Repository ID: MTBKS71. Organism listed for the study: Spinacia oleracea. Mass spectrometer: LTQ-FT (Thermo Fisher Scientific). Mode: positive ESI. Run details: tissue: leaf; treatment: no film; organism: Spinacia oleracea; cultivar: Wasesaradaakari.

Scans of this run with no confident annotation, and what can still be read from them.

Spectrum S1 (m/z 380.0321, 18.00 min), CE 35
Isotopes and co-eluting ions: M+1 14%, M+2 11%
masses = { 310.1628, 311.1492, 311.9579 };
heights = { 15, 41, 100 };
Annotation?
Reads as inorganic or metal-containing ion. This scan alone may not settle the call.

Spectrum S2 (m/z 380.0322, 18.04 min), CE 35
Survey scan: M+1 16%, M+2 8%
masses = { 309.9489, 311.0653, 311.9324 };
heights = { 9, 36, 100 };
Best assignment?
Reads as inorganic or metal-containing ion. This scan alone may not settle the call.

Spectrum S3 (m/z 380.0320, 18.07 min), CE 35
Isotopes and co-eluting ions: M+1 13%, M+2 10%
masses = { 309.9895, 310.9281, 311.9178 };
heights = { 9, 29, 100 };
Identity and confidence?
Reads as inorganic or metal-containing ion.

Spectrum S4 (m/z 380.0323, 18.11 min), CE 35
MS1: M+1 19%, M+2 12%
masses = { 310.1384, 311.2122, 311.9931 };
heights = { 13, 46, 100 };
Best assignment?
Reads as inorganic or metal-containing ion. This scan alone may not settle the call.

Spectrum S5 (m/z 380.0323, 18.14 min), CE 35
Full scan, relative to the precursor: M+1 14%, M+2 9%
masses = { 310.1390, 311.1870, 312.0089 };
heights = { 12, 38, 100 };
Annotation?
Reads as inorganic or metal-containing ion. This scan alone may not settle the call.

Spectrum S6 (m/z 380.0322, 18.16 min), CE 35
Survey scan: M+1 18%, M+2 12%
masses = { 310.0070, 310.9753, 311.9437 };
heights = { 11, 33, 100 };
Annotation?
Reads as inorganic or metal-containing ion.

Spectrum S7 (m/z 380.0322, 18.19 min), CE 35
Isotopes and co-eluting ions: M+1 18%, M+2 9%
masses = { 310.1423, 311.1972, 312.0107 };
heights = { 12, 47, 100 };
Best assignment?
Reads as inorganic or metal-containing ion. This scan alone may not settle the call.

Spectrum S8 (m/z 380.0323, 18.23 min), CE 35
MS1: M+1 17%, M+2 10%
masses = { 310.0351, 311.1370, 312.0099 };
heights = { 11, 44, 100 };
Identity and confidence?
Reads as inorganic or metal-containing ion. This scan alone may not settle the call.

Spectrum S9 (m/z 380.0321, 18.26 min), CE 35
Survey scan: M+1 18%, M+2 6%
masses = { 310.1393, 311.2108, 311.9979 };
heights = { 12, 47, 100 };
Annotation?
Reads as inorganic or metal-containing ion. This scan alone may not settle the call.

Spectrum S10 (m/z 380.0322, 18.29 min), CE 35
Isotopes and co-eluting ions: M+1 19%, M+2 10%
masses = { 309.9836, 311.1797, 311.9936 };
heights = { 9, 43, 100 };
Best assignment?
Reads as inorganic or metal-containing ion. This scan alone may not settle the call.

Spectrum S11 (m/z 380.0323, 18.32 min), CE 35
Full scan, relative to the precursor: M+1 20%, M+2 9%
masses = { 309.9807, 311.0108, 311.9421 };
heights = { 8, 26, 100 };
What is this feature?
Reads as inorganic or metal-containing ion. This scan alone may not settle the call.

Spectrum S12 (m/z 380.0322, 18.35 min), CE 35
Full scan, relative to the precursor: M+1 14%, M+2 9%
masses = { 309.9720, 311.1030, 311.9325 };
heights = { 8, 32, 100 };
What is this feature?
Reads as inorganic or metal-containing ion. This scan alone may not settle the call.

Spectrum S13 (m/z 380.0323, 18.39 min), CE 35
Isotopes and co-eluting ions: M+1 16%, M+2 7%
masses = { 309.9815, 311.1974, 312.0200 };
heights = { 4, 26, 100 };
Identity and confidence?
Reads as inorganic or metal-containing ion. This scan alone may not settle the call.

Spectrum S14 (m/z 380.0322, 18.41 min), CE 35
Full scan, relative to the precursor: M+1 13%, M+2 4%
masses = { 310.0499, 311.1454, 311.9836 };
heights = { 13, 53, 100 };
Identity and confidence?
Reads as inorganic or metal-containing ion. This scan alone may not settle the call.

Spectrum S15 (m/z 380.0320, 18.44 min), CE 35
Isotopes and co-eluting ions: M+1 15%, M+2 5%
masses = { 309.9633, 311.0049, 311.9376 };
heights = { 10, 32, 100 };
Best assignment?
Reads as inorganic or metal-containing ion. This scan alone may not settle the call.

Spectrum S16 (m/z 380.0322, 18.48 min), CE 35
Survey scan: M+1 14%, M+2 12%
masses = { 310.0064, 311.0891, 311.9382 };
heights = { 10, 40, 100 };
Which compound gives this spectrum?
Reads as inorganic or metal-containing ion. This scan alone may not settle the call.

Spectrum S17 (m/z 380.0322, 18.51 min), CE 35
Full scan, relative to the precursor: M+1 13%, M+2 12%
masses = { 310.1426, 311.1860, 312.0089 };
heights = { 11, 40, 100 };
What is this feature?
Reads as inorganic or metal-containing ion. This scan alone may not settle the call.

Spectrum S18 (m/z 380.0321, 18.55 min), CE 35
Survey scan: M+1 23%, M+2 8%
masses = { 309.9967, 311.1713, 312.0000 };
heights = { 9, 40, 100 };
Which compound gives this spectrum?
Reads as inorganic or metal-containing ion. This scan alone may not settle the call.

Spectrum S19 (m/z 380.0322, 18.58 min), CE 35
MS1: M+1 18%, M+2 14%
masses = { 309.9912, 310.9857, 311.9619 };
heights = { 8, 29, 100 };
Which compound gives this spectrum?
Reads as inorganic or metal-containing ion. This scan alone may not settle the call.

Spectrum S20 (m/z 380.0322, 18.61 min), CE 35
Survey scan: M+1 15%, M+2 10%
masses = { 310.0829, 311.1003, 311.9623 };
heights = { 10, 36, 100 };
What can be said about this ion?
Reads as inorganic or metal-containing ion. This scan alone may not settle the call.

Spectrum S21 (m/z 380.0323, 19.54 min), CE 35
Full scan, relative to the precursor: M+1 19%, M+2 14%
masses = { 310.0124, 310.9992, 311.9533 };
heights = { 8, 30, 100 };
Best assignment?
Reads as inorganic or metal-containing ion. This scan alone may not settle the call.

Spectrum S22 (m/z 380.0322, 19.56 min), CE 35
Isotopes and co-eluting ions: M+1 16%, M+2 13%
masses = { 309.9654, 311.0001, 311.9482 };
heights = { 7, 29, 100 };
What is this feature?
Reads as inorganic or metal-containing ion.
